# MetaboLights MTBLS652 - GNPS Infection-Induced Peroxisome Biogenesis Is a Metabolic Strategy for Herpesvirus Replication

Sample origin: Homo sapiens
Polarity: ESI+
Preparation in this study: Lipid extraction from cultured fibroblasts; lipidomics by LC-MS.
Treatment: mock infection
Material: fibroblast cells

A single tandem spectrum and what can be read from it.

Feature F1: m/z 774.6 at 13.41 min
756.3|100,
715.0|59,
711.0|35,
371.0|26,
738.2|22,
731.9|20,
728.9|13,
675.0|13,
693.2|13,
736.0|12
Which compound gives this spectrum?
Ion formula probably C42H81NO9P+.
